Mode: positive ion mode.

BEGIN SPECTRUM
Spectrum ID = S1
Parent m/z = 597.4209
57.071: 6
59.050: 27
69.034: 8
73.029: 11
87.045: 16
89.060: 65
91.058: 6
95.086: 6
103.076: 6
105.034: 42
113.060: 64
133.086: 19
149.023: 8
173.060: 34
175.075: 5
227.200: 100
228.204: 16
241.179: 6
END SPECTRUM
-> Best ion formula, uncertain: C30H61O11+. Confidence 0.68. RT = 1382 s.
Possible structures for C30H60O11 [M+H]+ (probability): CCCCCCCCCCCC(=O)OCCOCCOCCOCCOCCOCCOCCOCCOCCO 0.28 | none of these 0.72

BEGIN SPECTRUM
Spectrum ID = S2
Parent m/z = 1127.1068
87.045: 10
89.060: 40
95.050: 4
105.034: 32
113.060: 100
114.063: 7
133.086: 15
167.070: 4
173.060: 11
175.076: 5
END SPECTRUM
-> Low-mass fragments fit 89.060 C4H9O2+, 87.045 C4H7O2+. Often a marker: 89.060 (polyethylene glycol unit); isomers are possible. RT = 1384 s

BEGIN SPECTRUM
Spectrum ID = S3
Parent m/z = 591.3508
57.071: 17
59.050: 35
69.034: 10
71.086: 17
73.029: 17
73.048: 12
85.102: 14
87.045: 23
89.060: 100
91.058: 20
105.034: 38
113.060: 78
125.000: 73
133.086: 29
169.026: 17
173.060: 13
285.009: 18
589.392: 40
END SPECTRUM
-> Best ion formula, uncertain: C26H56O12P+. Confidence 0.69. RT = 1383 s.
Possible structures for C26H55O12P [M+H]+ (probability): CCCCCCCCCCOCCOCCOCCOCCOCCOCCOCCOCCOP(=O)(O)O (in silico) 0.17 | none of these 0.83

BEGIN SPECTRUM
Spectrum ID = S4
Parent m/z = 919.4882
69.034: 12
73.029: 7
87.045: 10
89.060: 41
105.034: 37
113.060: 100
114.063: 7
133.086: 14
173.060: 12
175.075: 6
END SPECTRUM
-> Low-mass fragments fit 89.060 C4H9O2+, 87.045 C4H7O2+, 73.029 C3H5O2+. Often a marker: 89.060 (polyethylene glycol unit); isomers are possible. RT = 1382 s

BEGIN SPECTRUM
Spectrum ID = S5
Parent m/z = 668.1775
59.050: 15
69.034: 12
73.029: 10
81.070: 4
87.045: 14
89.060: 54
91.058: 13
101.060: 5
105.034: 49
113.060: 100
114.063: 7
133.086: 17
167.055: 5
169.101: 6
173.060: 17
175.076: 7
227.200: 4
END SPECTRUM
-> Low-mass fragments fit 89.060 C4H9O2+, 87.045 C4H7O2+, 73.029 C3H5O2+, 59.050 C3H7O+. Often a marker: 89.060 (polyethylene glycol unit); isomers are possible. Ranked ion formulas (unconfirmed): C36H30NO12+ (score 0.23, explains 89%). RT = 1383 s

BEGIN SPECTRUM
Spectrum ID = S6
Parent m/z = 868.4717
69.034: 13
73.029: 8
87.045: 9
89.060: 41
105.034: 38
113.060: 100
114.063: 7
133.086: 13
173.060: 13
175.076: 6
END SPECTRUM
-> Low-mass fragments fit 89.060 C4H9O2+, 87.045 C4H7O2+, 73.029 C3H5O2+. Often a marker: 89.060 (polyethylene glycol unit); isomers are possible. RT = 1384 s

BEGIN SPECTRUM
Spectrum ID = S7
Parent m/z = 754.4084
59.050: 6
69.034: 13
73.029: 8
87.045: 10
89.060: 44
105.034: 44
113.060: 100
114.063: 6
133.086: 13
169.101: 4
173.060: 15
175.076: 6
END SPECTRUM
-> Low-mass fragments fit 89.060 C4H9O2+, 87.045 C4H7O2+, 73.029 C3H5O2+, 59.050 C3H7O+. Often a marker: 89.060 (polyethylene glycol unit); isomers are possible. RT = 1385 s

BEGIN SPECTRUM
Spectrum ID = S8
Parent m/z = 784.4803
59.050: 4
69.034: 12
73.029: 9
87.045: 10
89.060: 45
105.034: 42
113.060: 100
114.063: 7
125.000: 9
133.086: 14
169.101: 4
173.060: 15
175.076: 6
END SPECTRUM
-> Low-mass fragments fit 89.060 C4H9O2+, 87.045 C4H7O2+, 73.029 C3H5O2+. Often a marker: 89.060 (polyethylene glycol unit); isomers are possible. RT = 1384 s

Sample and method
Organism: Theonella swinhoei
Acquired on: Q Exactive
Study design: Extracts of whole Theonella swinhoei (yellow chemotype) sponge were compared with two Entotheonella-enriched cell fractions obtained by differential centrifugation. The aim is to link the sponge's polyketides and modified peptides to the Entotheonella symbiont.
Strain: yellow chemotype
Dataset: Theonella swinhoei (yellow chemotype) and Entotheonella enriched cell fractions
